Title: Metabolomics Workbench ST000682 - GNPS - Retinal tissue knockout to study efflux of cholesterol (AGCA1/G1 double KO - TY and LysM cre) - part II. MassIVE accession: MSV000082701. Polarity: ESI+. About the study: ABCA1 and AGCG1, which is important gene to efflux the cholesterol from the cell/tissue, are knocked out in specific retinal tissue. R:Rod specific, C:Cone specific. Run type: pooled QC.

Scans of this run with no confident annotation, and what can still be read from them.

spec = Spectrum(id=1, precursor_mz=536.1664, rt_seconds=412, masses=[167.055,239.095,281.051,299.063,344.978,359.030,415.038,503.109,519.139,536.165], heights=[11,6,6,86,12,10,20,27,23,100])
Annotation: Reads as siloxane background ion. (p = 0.95)

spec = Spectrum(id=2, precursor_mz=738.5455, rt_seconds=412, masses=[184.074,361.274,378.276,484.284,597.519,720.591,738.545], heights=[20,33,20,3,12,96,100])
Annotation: Tentative composition C42H77NO7P+. A better scan would help confirm this.

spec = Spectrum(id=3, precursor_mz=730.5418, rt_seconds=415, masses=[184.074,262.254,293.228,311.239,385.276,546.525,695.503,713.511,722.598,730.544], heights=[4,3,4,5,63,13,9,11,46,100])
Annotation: Ion formula C47H72NO5+; adduct and structure open. Likely class: Glycerolipids. A better scan would help confirm this. (p = 0.92).
Assigned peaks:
- 262.254 C18H32N+
- 293.228 C22H29+
- 311.239 C22H31O+
- 385.276 C25H37O3+
- 695.503 C47H67O4+ loss of H2O + NH3
- 713.511 C47H69O5+ loss of NH3
- 730.544 precursor

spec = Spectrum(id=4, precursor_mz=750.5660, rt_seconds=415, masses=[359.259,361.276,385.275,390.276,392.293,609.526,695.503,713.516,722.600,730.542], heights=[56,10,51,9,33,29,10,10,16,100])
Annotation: Ranked ion formulas (unconfirmed): C40H81NO9P+, score 0.63. The first would be C40H80NO9P as [M+H]+. Under C40H81NO9P+: main product ions: 390.276 C20H41NO4P+, 385.275 C25H37O3+, 361.276 C23H37O3+, 359.259 C23H35O3+. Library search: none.

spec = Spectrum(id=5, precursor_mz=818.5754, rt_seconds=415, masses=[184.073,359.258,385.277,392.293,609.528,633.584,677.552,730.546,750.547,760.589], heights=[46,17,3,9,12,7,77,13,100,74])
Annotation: Tentative composition C47H81NO8P+. A better scan would help confirm this. (p = 0.87).
Assigned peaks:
- 184.073 C5H15NO4P+
- 359.258 C23H35O3+
- 633.584 C41H77O4+
- 677.552 C45H73O4+
- 730.546 C47H72NO5+ loss of H9O3P
- 750.547 C43H77NO7P+ loss of C4H4O

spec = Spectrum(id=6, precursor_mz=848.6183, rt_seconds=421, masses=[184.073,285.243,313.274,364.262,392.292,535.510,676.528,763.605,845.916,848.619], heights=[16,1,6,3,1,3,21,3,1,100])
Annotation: Tentative composition C49H87NO8P+. (p = 0.74).
Assigned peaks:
- 184.073 C5H15NO4P+
- 285.243 C17H33O3+
- 313.274 C19H37O3+
- 535.510 C35H67O3+
- 676.528 C37H75NO7P+
- 848.619 precursor

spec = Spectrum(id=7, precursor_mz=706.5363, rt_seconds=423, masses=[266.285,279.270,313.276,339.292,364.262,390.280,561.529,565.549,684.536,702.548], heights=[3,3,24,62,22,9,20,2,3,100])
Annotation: Tentative composition C45H72NO5+. A better scan would help confirm this. (p = 0.59).
Assigned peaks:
- 339.292 C21H39O3+
- 390.280 C27H36NO+
- 561.529 C40H67N+•

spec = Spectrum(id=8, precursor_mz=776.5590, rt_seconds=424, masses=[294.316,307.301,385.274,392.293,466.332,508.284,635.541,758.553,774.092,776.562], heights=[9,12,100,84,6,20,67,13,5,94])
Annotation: A weak lead: PE O-40:7, C45H78NO7P, [M+H]+. (p = 0.51).
Assigned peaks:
- 294.316 C20H40N+
- 307.301 C21H39O+
- 508.284 C27H43NO6P+
- 635.541 C43H71O3+
- 758.553 C45H77NO6P+ loss of H2O
- 776.562 precursor

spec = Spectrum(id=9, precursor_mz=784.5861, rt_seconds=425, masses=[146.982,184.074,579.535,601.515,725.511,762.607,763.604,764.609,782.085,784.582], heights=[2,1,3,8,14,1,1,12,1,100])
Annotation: Ion C42H84NNaO8P+, likely [M+Na]+ of C42H84NO8P; structure open. Likely class: Glycerophospholipids. (p = 0.81).
Assigned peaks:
- 146.982 C2H5NaO4P+
- 725.511 C39H75NaO8P+ loss of C3H9N
- 784.582 precursor

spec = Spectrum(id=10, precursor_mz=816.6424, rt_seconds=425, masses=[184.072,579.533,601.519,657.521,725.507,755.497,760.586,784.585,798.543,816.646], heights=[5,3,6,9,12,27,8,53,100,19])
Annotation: Tentative composition C46H91NO8P+. A better scan would help confirm this. Much of the strong signal is not assigned to this ion.

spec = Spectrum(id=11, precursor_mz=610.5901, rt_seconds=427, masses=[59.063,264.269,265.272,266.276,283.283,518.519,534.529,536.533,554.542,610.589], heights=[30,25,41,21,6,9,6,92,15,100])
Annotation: Reads as inorganic or metal-containing ion. A better scan would help confirm this. (p = 0.75)

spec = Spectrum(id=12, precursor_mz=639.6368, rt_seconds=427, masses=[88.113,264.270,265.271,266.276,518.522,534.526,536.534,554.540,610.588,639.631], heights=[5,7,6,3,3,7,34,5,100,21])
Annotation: Reads as inorganic or metal-containing ion. A better scan would help confirm this. (p = 0.78)

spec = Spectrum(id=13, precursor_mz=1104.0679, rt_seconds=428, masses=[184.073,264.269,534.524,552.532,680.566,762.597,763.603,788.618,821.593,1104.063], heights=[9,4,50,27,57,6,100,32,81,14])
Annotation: Tentative composition C70H139N2O6+. A better scan would help confirm this. Much of the strong signal is not assigned to this ion.

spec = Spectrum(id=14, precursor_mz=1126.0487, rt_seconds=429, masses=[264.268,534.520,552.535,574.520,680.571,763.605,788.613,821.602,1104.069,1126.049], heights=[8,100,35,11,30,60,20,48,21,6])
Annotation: Tentative composition C70H138N2NaO6+. Another ion of the same compound would help confirm this. Much of the strong signal is not assigned to this ion.

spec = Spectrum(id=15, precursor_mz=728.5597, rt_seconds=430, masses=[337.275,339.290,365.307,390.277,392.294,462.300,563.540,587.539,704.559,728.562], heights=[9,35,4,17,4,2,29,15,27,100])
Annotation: Ion C41H79NO7P+, likely [M+H]+ of C41H78NO7P; structure open. Likely class: Glycerophospholipids. A better scan would help confirm this. (p = 0.87).
Assigned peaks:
- 337.275 C21H37O3+
- 339.290 C21H39O3+
- 365.307 C23H41O3+
- 462.300 C23H45NO6P+
- 563.540 C37H71O3+
- 587.539 C39H71O3+
- 728.562 precursor

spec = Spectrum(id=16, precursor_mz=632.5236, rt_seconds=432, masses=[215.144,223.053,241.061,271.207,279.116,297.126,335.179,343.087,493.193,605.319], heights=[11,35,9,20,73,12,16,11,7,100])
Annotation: Ion formula C39H70NO5+; adduct and structure open. A better scan would help confirm this.

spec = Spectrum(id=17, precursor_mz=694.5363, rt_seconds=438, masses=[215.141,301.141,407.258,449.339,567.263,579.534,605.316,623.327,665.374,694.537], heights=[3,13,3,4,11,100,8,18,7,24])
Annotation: Ion formula C37H77NO8P+; adduct and structure open.

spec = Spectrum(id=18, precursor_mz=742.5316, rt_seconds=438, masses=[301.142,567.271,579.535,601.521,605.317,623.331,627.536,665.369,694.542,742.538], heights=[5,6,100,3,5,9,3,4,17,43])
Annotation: Probably PE 34:0, C39H78NO8P, as [M+Na]+. (p = 0.88).
Assigned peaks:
- 694.542 C37H77NO8P+ loss of C2HNa
- 742.538 precursor

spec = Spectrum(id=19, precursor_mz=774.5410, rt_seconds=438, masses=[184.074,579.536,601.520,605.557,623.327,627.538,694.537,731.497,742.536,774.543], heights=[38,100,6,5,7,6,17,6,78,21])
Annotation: Ion C43H78NNaO7P+, likely [M+Na]+ of C43H78NO7P; structure open. A better scan would help confirm this. (p = 0.72).
Assigned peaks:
- 627.538 C41H71O4+
- 731.497 C41H73NaO7P+ loss of C2H5N
- 774.543 precursor

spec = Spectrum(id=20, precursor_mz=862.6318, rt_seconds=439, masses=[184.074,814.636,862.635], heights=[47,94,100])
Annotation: Tentative composition C50H89NO8P+.

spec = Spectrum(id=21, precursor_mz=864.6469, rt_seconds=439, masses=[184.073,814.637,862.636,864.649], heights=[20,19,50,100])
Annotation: Tentative composition C50H91NO8P+.

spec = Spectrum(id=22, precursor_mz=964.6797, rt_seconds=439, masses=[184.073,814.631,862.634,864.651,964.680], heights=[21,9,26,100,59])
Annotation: Ion C58H95NO8P+, likely [M+H]+ of C58H94NO8P; structure open. A better scan would help confirm this. (p = 0.75).
Assigned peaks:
- 184.073 C5H15NO4P+
- 964.680 precursor

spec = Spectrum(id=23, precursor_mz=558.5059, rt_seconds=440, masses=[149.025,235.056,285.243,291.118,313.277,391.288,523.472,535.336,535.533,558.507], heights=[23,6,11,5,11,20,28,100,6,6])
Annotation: Ion formula C33H68NO5+; adduct and structure open. Much of the strong signal is not assigned to this ion.

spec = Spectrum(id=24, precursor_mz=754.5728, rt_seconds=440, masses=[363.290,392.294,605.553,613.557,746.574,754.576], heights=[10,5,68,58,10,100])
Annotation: Tentative composition C43H81NO7P+. (p = 0.65).
Assigned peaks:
- 363.290 C23H39O3+
- 605.553 C39H73O4+
- 613.557 C41H73O3+
- 754.576 precursor

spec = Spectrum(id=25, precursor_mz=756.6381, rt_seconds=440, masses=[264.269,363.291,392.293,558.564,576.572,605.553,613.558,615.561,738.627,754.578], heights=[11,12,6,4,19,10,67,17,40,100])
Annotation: Ion formula C44H86NO8+; adduct and structure open. Likely class: Sphingolipids. (p = 0.96).
Assigned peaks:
- 264.269 C18H34N+
- 363.291 C23H39O3+
- 392.293 C27H38NO+
- 558.564 C38H72NO+
- 576.572 C38H74NO2+
- 605.553 C39H73O4+
- 613.558 C41H73O3+
- 738.627 C44H84NO7+ loss of H2O

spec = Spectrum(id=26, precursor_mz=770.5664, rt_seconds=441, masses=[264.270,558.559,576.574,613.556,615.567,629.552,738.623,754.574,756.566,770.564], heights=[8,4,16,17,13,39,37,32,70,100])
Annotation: Tentative composition C41H82NNaO8P+.

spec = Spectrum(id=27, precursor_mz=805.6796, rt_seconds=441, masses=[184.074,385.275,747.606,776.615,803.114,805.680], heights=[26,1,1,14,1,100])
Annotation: Tentative composition C45H94N2O7P+. (p = 0.81).
Assigned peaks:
- 184.074 C5H15NO4P+
- 805.680 precursor

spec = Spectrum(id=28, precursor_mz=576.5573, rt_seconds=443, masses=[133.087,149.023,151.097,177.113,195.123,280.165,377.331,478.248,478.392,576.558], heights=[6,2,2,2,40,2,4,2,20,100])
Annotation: Tentative composition C34H74NO5+. (p = 0.58).
Candidates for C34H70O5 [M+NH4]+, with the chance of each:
- 0.16 CCCCCCCCCCCCCCCCCCCCCCCCCCOCCOCCOCCOCCO (in silico)
- 0.84 other
Assigned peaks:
- 195.123 C8H19O5+
- 576.558 precursor

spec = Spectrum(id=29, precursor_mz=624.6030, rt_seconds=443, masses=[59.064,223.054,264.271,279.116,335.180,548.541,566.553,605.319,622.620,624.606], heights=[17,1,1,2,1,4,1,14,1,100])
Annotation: Reads as inorganic or metal-containing ion. A better scan would help confirm this. (p = 0.78)

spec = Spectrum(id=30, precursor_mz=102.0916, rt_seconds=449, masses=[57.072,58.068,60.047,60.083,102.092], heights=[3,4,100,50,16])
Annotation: Tentative composition C5H12NO+.
